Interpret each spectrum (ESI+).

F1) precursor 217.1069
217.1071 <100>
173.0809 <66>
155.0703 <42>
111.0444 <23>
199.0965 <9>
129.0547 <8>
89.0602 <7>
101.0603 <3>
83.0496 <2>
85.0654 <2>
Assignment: [M+H]+ of C10H16O5; best candidate, uncertain: Lactone G (AA-DEG), O=C1CCCCC(=O)OCCOCCO1. Confidence 0.62. RT = 20.5 min.
Peaks: m/z 89.0602 C4H9O2+; m/z 101.0603 C5H9O2+; m/z 111.0444 C6H7O2+; m/z 129.0547 C6H9O3+ (C4H8O2 lost); m/z 155.0703 C8H11O3+ (C2H6O2 lost); m/z 173.0809 C8H13O4+ (C2H4O lost); m/z 199.0965 C10H15O4+ (H2O lost); m/z 217.1071 C10H17O5+ (precursor)
Structure candidates for C10H16O5 [M+H]+, most likely first: Lactone G (AA-DEG), O=C1CCCCC(=O)OCCOCCO1 62%; other 38%

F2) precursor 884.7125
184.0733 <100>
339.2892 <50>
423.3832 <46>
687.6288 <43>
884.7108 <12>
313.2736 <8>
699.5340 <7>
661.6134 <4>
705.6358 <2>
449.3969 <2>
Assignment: Best ion formula, uncertain: C51H99NO8P+. A better scan would help confirm this. Confidence 0.71. RT = 20.7 min.
Peaks: m/z 313.2736 C19H37O3+; m/z 339.2892 C21H39O3+; m/z 423.3832 C27H51O3+; m/z 687.6288 C45H83O4+; m/z 699.5340 C40H76O7P+; m/z 884.7108 C51H99NO8P+ (precursor)

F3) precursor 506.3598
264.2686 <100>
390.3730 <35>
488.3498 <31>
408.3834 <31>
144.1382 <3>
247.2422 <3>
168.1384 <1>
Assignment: Probably CerP 26:1;O2, C26H52NO6P, as [M+H]+. Confidence 0.80. RT = 20.7 min.
Peaks: m/z 264.2686 C18H34N+; m/z 408.3834 C26H50NO2+ (H3PO4 lost); m/z 488.3498 C26H51NO5P+ (H2O lost)

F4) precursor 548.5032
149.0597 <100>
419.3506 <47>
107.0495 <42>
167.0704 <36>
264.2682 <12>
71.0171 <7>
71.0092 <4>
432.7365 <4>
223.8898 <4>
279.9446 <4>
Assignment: Likely Irganox 1076, CCCCCCCCCCCCCCCCCCOC(=O)CCc1cc(C(C)(C)C)c(O)c(C(C)(C)C)c1 or a close isomer (C35H62O3, [M+NH4]+). Confidence 0.86. RT = 20.5 min.
Peaks: m/z 107.0495 C7H7O+; m/z 149.0597 C9H9O2+; m/z 167.0704 C9H11O3+; m/z 264.2682 C18H34N+; m/z 419.3506 C27H47O3+
Structure candidates for C35H62O3 [M+NH4]+, most likely first: Irganox 1076, CCCCCCCCCCCCCCCCCCOC(=O)CCc1cc(C(C)(C)C)c(O)c(C(C)(C)C)c1 31%; octadecyl 3-(2,3-ditert-butyl-4-hydroxyphenyl)propanoate, CCCCCCCCCCCCCCCCCCOC(=O)CCc1ccc(O)c(C(C)(C)C)c1C(C)(C)C 7%; CCCCCCCCCCCCCCC(CCC)OC(=O)CCc1cc(C(C)(C)C)c(O)c(C(C)(C)C)c1 4%; octadecyl 3-(2,6-ditert-butyl-4-hydroxyphenyl)propanoate, CCCCCCCCCCCCCCCCCCOC(=O)CCc1c(C(C)(C)C)cc(O)cc1C(C)(C)C 3%; CC(C)CCCCCCCCCCCCCCCOC(=O)CCc1cc(C(C)(C)C)c(O)c(C(C)(C)C)c1 3%; other 52%

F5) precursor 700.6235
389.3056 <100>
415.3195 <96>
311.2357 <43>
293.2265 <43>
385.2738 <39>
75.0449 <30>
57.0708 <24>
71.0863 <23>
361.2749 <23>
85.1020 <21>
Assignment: Best ion formula, uncertain: C45H82NO4+. RT = 20.9 min.
Peaks: m/z 57.0708 C4H9+; m/z 71.0863 C5H11+; m/z 75.0449 C3H7O2+; m/z 85.1020 C6H13+; m/z 293.2265 C22H29+; m/z 311.2357 C22H31O+; m/z 361.2749 C23H37O3+; m/z 385.2738 C25H37O3+; m/z 389.3056 C25H41O3+; m/z 415.3195 C27H43O3+

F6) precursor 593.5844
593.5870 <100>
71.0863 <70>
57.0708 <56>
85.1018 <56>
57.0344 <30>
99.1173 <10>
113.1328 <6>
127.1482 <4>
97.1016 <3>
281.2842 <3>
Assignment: By mass alone: 127.1482 C9H19+, 113.1328 C8H17+, 99.1173 C7H15+, 85.1018 C6H13+. RT = 20.6 min

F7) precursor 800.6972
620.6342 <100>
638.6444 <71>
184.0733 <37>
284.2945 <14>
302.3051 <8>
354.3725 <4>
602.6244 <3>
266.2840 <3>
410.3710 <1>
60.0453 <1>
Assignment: Mass differences fit C6H10O5 to 638.6444, C6H12O6 to 620.6342. RT = 20.5 min

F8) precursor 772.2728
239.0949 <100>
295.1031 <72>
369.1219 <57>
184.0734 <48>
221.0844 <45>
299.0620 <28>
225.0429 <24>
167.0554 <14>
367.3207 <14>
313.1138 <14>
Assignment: Reads as siloxane background ion. A better scan would help confirm this. Confidence 0.93. RT = 20.5 min

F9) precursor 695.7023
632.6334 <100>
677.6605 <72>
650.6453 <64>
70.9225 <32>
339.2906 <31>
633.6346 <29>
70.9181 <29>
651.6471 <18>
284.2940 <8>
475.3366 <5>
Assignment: C44H91N2O3+; most likely C44H87NO3 as [M+NH4]+. No structure assigned. Confidence 0.74. RT = 20.9 min.
Peaks: m/z 284.2940 C18H38NO+; m/z 339.2906 C21H39O3+; m/z 632.6334 C42H82NO2+ (C2H9NO lost); m/z 650.6453 C42H84NO3+ (C2H7N lost)

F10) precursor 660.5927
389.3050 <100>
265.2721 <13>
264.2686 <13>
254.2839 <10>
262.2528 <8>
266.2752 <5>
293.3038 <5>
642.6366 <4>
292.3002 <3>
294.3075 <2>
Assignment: Best ion formula, uncertain: C42H78NO4+. RT = 20.5 min.
Peaks: m/z 254.2839 C17H36N+; m/z 262.2528 C18H32N+; m/z 264.2686 C18H34N+; m/z 389.3050 C25H41O3+

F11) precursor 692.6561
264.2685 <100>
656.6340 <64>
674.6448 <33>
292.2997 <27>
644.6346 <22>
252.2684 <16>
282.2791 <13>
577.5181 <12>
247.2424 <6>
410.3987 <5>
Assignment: C44H86NO4+; most likely C44H85NO4 as [M+H]+. No structure assigned. Confidence 0.93. RT = 20.4 min.
Peaks: m/z 247.2424 C18H31+; m/z 252.2684 C17H34N+; m/z 264.2685 C18H34N+; m/z 282.2791 C18H36NO+; m/z 292.2997 C20H38N+; m/z 410.3987 C26H52NO2+; m/z 577.5181 C37H69O4+; m/z 644.6346 C43H82NO2+ (CH4O2 lost); m/z 656.6340 C44H82NO2+ (2 H2O lost); m/z 674.6448 C44H84NO3+ (H2O lost)

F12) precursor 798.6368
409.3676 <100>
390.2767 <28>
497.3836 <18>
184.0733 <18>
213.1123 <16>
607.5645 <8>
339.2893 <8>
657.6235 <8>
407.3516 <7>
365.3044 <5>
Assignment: Best ion formula, uncertain: C46H89NO7P+. A better scan would help confirm this. Confidence 0.71. RT = 20.8 min.
Peaks: m/z 213.1123 C11H17O4+; m/z 339.2893 C21H39O3+; m/z 365.3044 C23H41O3+; m/z 390.2767 C20H41NO4P+; m/z 407.3516 C26H47O3+; m/z 409.3676 C26H49O3+; m/z 607.5645 C39H75O4+

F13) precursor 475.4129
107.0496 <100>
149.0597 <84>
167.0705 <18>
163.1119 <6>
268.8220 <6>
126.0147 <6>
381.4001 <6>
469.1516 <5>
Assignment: Likely octadecyl 3-(3-tert-butyl-4-hydroxyphenyl)propanoate, CCCCCCCCCCCCCCCCCCOC(=O)CCc1ccc(O)c(C(C)(C)C)c1 or a close isomer (C31H54O3, [M+H]+). Confidence 0.70. RT = 20.7 min.
Peaks: m/z 107.0496 C7H7O+; m/z 149.0597 C9H9O2+; m/z 163.1119 C11H15O+; m/z 167.0705 C9H11O3+
Structure candidates for C31H54O3 [M+H]+, most likely first: octadecyl 3-(3-tert-butyl-4-hydroxyphenyl)propanoate, CCCCCCCCCCCCCCCCCCOC(=O)CCc1ccc(O)c(C(C)(C)C)c1 70%; tetradecyl 3-(3,5-ditert-butyl-4-hydroxyphenyl)propanoate, CCCCCCCCCCCCCCOC(=O)CCc1cc(C(C)(C)C)c(O)c(C(C)(C)C)c1 4%; other 26%

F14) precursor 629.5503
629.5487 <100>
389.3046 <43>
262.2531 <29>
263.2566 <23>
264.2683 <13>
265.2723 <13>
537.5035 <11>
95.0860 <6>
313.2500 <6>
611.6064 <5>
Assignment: Best ion formula, uncertain: C41H73O4+. RT = 20.2 min

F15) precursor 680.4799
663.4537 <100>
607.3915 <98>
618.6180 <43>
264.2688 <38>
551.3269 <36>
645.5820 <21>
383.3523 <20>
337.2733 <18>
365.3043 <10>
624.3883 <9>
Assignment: Best ion formula, uncertain: C42H67NO4P+. Confidence 0.55. RT = 21.0 min.
Peaks: m/z 264.2688 C18H34N+; m/z 551.3269 C34H48O4P+; m/z 607.3915 C38H56O4P+ (C4H11N lost); m/z 663.4537 C42H64O4P+ (NH3 lost)

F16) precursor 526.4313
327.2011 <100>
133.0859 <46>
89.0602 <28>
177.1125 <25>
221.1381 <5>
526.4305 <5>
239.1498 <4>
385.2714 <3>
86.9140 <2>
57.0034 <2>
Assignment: C27H60NO8+; most likely C27H56O8 as [M+NH4]+. No structure assigned. Confidence 0.90. RT = 20.8 min.
Peaks: m/z 327.2011 C14H31O8+; m/z 526.4305 C27H60NO8+ (precursor)

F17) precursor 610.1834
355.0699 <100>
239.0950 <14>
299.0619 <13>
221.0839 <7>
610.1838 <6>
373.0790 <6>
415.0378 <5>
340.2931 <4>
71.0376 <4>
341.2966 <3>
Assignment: Reads as siloxane background ion. Confidence 0.95. RT = 20.5 min

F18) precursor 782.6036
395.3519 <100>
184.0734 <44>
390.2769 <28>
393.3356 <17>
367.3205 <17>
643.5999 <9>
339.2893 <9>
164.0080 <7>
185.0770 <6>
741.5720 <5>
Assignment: Probably PE O-38:1, C43H86NO7P, as [M+Na]+. Another ion of the same compound would help confirm this. Confidence 0.89. RT = 20.9 min.
Peaks: m/z 164.0080 C2H8NNaO4P+; m/z 339.2893 C21H39O3+; m/z 367.3205 C23H43O3+; m/z 395.3519 C25H47O3+; m/z 643.5999 C41H80NaO3+

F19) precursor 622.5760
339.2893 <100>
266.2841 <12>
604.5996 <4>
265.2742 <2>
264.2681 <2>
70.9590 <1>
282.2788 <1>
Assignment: C39H76NO4+; most likely C39H72O4 as [M+NH4]+. No structure assigned. Confidence 0.89. RT = 20.4 min.
Peaks: m/z 266.2841 C18H36N+; m/z 339.2893 C21H39O3+

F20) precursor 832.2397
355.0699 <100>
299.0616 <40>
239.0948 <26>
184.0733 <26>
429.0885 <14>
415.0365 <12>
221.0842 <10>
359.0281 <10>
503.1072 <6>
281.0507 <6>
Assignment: Reads as siloxane background ion. Confidence 0.95. RT = 20.2 min

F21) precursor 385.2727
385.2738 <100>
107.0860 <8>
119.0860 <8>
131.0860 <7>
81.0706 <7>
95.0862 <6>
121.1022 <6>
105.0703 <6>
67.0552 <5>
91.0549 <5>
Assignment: Best ion formula, uncertain: C25H37O3+. Confidence 0.78. RT = 20.2 min.
Peaks: m/z 67.0552 C5H7+; m/z 81.0706 C6H9+; m/z 91.0549 C7H7+; m/z 95.0862 C7H11+; m/z 105.0703 C8H9+; m/z 107.0860 C8H11+; m/z 119.0860 C9H11+; m/z 131.0860 C10H11+; m/z 385.2738 C25H37O3+ (precursor)

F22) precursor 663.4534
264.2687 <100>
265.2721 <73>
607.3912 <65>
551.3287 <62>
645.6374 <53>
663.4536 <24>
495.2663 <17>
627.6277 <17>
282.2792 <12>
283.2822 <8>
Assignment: Best ion formula, uncertain: C42H64O4P+. Some main peaks are unassigned, so the spectrum may be mixed. RT = 20.3 min

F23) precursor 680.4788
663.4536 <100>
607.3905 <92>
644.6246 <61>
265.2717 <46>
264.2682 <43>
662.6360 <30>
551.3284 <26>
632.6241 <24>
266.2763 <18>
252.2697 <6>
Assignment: Best ion formula, uncertain: C42H67NO4P+. Confidence 0.71. RT = 20.1 min.
Peaks: m/z 252.2697 C17H34N+; m/z 264.2682 C18H34N+; m/z 551.3284 C34H48O4P+; m/z 607.3905 C38H56O4P+ (C4H11N lost); m/z 663.4536 C42H64O4P+ (NH3 lost)

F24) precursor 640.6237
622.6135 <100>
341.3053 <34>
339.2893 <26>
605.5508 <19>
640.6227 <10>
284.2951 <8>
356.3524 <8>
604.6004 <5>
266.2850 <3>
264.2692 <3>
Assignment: A weak lead: Cer 40:0;O3, C40H81NO4, [M+H]+. Confidence 0.61. RT = 20.7 min.
Peaks: m/z 284.2951 C18H38NO+; m/z 339.2893 C21H39O3+; m/z 341.3053 C21H41O3+; m/z 356.3524 C22H46NO2+; m/z 604.6004 C40H78NO2+ (2 H2O lost); m/z 622.6135 C40H80NO3+ (H2O lost); m/z 640.6227 C40H82NO4+ (precursor)

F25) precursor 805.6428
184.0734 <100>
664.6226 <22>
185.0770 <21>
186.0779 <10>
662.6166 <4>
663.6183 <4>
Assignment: Best ion formula, uncertain: C44H90N2O8P+. Another ion of the same compound would help confirm this. Confidence 0.55. RT = 20.6 min.
Peaks: m/z 664.6226 C42H82NO4+

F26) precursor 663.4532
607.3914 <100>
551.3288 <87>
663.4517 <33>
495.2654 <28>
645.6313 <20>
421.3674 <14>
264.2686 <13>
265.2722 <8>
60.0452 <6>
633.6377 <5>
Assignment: Likely Tris(2,4-di-tert-butylphenyl)phosphate, CC(C)(C)c1ccc(OP(=O)(Oc2ccc(C(C)(C)C)cc2C(C)(C)C)Oc2ccc(C(C)(C)C)cc2C(C)(C)C)c(C(C)(C)C)c1 (C42H63O4P, [M+H]+). Confidence 0.90. RT = 20.7 min.
Peaks: m/z 495.2654 C30H40O4P+; m/z 551.3288 C34H48O4P+; m/z 607.3914 C38H56O4P+ (C4H8 lost); m/z 663.4517 C42H64O4P+ (precursor)
Structure candidates for C42H63O4P [M+H]+, most likely first: Tris(2,4-di-tert-butylphenyl)phosphate, CC(C)(C)c1ccc(OP(=O)(Oc2ccc(C(C)(C)C)cc2C(C)(C)C)Oc2ccc(C(C)(C)C)cc2C(C)(C)C)c(C(C)(C)C)c1 90%; other 10%

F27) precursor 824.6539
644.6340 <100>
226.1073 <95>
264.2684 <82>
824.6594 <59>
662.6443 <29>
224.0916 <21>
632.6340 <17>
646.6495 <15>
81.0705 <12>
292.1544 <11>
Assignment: By mass alone: 81.0705 C6H9+. RT = 20.8 min

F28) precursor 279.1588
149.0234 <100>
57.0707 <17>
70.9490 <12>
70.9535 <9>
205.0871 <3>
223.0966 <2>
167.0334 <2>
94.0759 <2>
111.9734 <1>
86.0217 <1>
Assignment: C16H23O4+; most likely C16H22O4 as [M+H]+. No structure assigned. A better scan would help confirm this. Confidence 0.90. RT = 20.3 min.
Peaks: m/z 57.0707 C4H9+; m/z 149.0234 C8H5O3+
Structure candidates for C16H22O4 [M+H]+, most likely first: Dibutyl phthalate, CCCCOC(=O)c1ccccc1C(=O)OCCCC 30%; Diisobutyl phthalate, CC(C)COC(=O)c1ccccc1C(=O)OCC(C)C 9%; MEHP, CCCCC(CC)COC(=O)c1ccccc1C(=O)O 4%; other 57%

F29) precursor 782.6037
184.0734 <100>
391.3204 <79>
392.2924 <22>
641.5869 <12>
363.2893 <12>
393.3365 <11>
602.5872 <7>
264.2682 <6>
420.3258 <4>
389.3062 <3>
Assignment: Best ion formula, uncertain: C45H85NO7P+. A better scan would help confirm this. Confidence 0.74. RT = 20.1 min.
Peaks: m/z 264.2682 C18H34N+; m/z 363.2893 C23H39O3+; m/z 391.3204 C25H43O3+; m/z 392.2924 C20H43NO4P+; m/z 393.3365 C25H45O3+; m/z 420.3258 C29H42NO+; m/z 602.5872 C40H76NO2+; m/z 641.5869 C43H77O3+

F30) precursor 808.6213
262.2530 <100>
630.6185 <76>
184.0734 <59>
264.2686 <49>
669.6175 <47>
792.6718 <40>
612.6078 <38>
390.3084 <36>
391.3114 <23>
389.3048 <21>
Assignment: Best ion formula, uncertain: C47H87NO7P+. A better scan would help confirm this. Confidence 0.90. RT = 20.2 min.
Peaks: m/z 262.2530 C18H32N+; m/z 264.2686 C18H34N+; m/z 389.3048 C25H41O3+; m/z 612.6078 C42H78NO+; m/z 630.6185 C42H80NO2+; m/z 669.6175 C45H81O3+

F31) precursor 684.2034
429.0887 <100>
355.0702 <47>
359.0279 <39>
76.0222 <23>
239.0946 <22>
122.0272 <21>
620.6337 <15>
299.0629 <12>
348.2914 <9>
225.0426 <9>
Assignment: Reads as siloxane background ion. A better scan would help confirm this. Confidence 0.93. RT = 20.8 min

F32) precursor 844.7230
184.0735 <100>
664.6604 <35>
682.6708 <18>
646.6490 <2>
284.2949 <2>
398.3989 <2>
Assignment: Mass differences fit C6H10O5 to 682.6708, C6H12O6 to 664.6604. RT = 21.0 min

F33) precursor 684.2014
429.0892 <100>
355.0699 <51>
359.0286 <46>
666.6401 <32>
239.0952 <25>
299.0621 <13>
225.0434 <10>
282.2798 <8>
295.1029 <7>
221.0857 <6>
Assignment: Reads as siloxane background ion. Confidence 0.95. RT = 20.3 min

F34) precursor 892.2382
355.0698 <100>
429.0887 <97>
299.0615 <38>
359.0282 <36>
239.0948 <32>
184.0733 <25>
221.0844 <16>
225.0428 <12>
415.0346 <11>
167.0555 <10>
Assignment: Reads as siloxane background ion. Confidence 0.95. RT = 20.4 min

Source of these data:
Organism: Mus musculus
Instrument: Q Exactive
Study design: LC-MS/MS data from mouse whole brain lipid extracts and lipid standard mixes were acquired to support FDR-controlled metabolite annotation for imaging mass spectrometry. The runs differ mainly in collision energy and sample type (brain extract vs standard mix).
This injection: extract: chloroform lipid extract, 3x diluted; material: whole brain; genotype: wild type
Data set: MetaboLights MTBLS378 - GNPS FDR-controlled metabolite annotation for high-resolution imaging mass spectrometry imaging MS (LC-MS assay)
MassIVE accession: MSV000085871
